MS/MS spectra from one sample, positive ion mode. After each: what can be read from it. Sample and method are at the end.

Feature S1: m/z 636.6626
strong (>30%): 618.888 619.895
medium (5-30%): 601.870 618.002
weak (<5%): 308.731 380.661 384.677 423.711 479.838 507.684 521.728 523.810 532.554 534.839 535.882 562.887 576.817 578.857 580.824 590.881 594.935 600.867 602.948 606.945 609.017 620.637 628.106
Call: Composition C42H86NO2+; not identified further. This scan alone may not settle the call. It comes off at 67.2 min.

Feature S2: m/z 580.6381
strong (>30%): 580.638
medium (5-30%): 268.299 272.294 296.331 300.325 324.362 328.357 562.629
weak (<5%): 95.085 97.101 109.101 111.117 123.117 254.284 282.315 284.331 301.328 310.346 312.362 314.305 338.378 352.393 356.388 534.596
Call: C39H82NO+; most likely C39H81NO as [M+H]+. No structure assigned. Confidence 0.72. It comes off at 67.2 min.
Assigned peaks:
  580.638: precursor
  562.629: C39H80N+
  534.596: C37H76N+
  356.388: C23H50NO+
  352.393: C24H50N+
  338.378: C23H48N+
  328.357: C21H46NO+
  324.362: C22H46N+
  310.346: C21H44N+
  300.325: C19H42NO+
  296.331: C20H42N+
  284.331: C19H42N+
  282.315: C19H40N+
  272.294: C17H38NO+
  268.299: C18H38N+
  254.284: C17H36N+
  109.101: C8H13+
  97.101: C7H13+
  95.085: C7H11+

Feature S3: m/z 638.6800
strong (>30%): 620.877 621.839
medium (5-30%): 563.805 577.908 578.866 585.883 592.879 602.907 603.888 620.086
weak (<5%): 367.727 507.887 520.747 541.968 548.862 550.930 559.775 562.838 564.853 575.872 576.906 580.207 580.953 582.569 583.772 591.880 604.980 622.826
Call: Ion formula probably C42H88NO2+. This scan alone may not settle the call. It comes off at 67.2 min.

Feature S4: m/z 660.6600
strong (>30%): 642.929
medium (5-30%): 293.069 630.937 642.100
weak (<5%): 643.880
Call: Composition C44H86NO2+; not identified further. This scan alone may not settle the call. Some main peaks are unassigned, so the spectrum may be mixed. It comes off at 67.3 min.

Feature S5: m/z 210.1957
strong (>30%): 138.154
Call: Composition C12H24N3+; not identified further. This scan alone may not settle the call. Some main peaks are unassigned, so the spectrum may be mixed. It comes off at 67.3 min.

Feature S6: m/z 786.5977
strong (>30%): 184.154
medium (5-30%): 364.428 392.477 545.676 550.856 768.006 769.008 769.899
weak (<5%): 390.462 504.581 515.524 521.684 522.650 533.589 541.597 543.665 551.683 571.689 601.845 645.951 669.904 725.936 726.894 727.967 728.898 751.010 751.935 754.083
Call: Ion formula probably C44H85NO8P+. Some main peaks are unassigned, so the spectrum may be mixed. It comes off at 67.4 min.

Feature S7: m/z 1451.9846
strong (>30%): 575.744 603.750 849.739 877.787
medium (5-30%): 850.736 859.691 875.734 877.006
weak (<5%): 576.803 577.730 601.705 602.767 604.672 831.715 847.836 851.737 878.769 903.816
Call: Ion formula probably C79H146NaO17P2+. This scan alone may not settle the call. Some main peaks are unassigned, so the spectrum may be mixed. It comes off at 67.4 min.

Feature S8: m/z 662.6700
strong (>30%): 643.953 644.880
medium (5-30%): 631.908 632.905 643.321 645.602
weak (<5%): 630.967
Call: Ion formula probably C44H86NO2+. What was isolated is the M+2 isotope of that ion. It comes off at 67.4 min.

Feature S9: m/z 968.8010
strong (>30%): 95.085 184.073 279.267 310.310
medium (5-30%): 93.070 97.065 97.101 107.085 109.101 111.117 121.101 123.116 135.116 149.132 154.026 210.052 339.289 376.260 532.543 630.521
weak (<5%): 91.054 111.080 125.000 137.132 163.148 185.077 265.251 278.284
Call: C57H111NO8P+; most likely C57H110NO8P as [M+H]+. No structure assigned. Confidence 0.76. It comes off at 67.5 min.
Chance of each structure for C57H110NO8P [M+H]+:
  0.10 CCCCCCCCC=CCCCCCCCC(=O)OC(COC=CCCCCCCCCCCCCCC)COP(=O)(O)OCCNC(=O)CCCCCCCCCCCCCCCCC
  0.90 something else
Assigned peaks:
  630.521: C36H73NO5P+
  339.289: C21H39O3+
  310.310: C20H40NO+
  279.267: C19H35O+
  278.284: C19H36N+
  210.052: C6H13NO5P+
  184.073: C5H15NO4P+
  154.026: C3H9NO4P+
  149.132: C11H17+
  135.116: C10H15+
  125.000: C2H6O4P+
  123.116: C9H15+
  121.101: C9H13+
  111.117: C8H15+
  109.101: C8H13+
  107.085: C8H11+
  97.101: C7H13+
  97.065: C6H9O+
  95.085: C7H11+
  93.070: C7H9+

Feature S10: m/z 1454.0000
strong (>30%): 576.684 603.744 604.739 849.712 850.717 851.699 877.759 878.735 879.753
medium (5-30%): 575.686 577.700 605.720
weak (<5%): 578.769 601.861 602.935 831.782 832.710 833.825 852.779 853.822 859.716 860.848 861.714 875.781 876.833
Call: Ion formula probably C79H146NaO17P2+. What was isolated is the M+2 isotope of that ion. It comes off at 67.5 min.

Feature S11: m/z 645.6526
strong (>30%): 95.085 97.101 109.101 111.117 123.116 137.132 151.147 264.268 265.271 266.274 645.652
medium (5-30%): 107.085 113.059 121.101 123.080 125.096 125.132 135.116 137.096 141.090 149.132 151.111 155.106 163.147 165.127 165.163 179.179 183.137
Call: Ion formula probably C44H85O2+. Confidence 0.64. It comes off at 67.5 min.
Assigned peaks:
  645.652: precursor
  183.137: C11H19O2+
  179.179: C13H23+
  165.163: C12H21+
  165.127: C11H17O+
  163.147: C12H19+
  155.106: C9H15O2+
  151.147: C11H19+
  151.111: C10H15O+
  149.132: C11H17+
  141.090: C8H13O2+
  137.132: C10H17+
  137.096: C9H13O+
  135.116: C10H15+
  125.132: C9H17+
  125.096: C8H13O+
  123.116: C9H15+
  123.080: C8H11O+
  121.101: C9H13+
  113.059: C6H9O2+
  111.117: C8H15+
  109.101: C8H13+
  107.085: C8H11+
  97.101: C7H13+
  95.085: C7H11+

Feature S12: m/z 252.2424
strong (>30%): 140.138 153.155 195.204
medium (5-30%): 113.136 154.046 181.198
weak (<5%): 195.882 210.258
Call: Composition C15H30N3+; not identified further. This scan alone may not settle the call. Some main peaks are unassigned, so the spectrum may be mixed. It comes off at 67.6 min.

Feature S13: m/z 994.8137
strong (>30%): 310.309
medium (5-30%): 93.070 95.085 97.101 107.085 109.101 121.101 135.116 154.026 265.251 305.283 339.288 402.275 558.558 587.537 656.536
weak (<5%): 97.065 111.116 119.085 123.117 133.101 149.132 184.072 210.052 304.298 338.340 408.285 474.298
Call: C59H113NO8P+; most likely C59H112NO8P as [M+H]+. No structure assigned. Confidence 0.77. It comes off at 67.6 min.
Chance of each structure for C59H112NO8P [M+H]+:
  0.30 CCCCCCC=CCCCCCCCCCC(=O)OC(COC=CCCCCCCC=CCCCCCCCC)COP(=O)(O)OCCNC(=O)CCCCCCCCCCCCCCCCC
  0.70 something else
Assigned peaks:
  656.536: C38H75NO5P+
  587.537: C39H71O3+
  558.558: C38H72NO+
  408.285: C20H43NO5P+
  402.275: C21H41NO4P+
  339.288: C21H39O3+
  338.340: C22H44NO+
  310.309: C20H40NO+
  305.283: C21H37O+
  265.251: C18H33O+
  210.052: C6H13NO5P+
  184.072: C5H15NO4P+
  154.026: C3H9NO4P+
  135.116: C10H15+
  133.101: C10H13+
  123.117: C9H15+
  121.101: C9H13+
  111.116: C8H15+
  109.101: C8H13+
  107.085: C8H11+
  97.101: C7H13+
  97.065: C6H9O+
  95.085: C7H11+
  93.070: C7H9+

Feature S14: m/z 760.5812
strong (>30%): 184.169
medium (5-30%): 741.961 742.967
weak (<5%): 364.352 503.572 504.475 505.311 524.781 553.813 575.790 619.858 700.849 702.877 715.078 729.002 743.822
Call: Probably PC 34:1, C42H82NO8P, as [M+H]+. This scan alone may not settle the call. Confidence 0.76. It comes off at 67.7 min.
Assigned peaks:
  184.169: C11H22NO+

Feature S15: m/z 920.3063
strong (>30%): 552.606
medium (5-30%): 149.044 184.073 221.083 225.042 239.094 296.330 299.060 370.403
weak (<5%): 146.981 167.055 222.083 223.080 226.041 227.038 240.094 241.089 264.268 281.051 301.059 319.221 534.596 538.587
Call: Ion formula probably C39H54NO24+. This scan alone may not settle the call. Some main peaks are unassigned, so the spectrum may be mixed. It comes off at 67.8 min.

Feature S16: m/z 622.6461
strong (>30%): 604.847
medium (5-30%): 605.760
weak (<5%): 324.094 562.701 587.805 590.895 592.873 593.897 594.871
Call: Ion formula probably C41H84NO2+. This scan alone may not settle the call. Some main peaks are unassigned, so the spectrum may be mixed. It comes off at 67.8 min.

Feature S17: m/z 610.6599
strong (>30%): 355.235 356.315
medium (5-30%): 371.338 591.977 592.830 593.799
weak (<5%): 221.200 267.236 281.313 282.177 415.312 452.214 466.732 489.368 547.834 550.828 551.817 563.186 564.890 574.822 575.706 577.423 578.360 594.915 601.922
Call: Likely siloxane background ion. This scan alone may not settle the call. Confidence 0.93. It comes off at 67.8 min.

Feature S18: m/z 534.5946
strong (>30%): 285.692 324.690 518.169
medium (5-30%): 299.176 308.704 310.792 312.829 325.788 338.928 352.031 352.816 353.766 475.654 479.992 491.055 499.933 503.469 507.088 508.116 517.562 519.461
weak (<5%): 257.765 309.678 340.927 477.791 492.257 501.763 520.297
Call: Ion formula probably C37H76N+. This scan alone may not settle the call. Some main peaks are unassigned, so the spectrum may be mixed. It comes off at 67.9 min.

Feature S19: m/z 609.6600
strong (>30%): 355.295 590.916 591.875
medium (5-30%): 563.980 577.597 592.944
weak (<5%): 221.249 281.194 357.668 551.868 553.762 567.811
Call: Likely inorganic or metal-containing ion. This scan alone may not settle the call. Confidence 0.77. It comes off at 67.9 min.

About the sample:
Species: Homo sapiens
Mass spectrometer: LTQ Orbitrap Velos
Study design: Lipidomics of primary human airway epithelial cells infected with icMERS-CoV or mock-infected, sampled over a 0-48 h time course. The study asks how the host lipid profile changes during coronavirus infection.
Time: 36 h
Treatment: icMERS-CoV infection
Method: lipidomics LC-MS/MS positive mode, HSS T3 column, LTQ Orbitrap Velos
Material: primary human airway epithelial cells
Dataset: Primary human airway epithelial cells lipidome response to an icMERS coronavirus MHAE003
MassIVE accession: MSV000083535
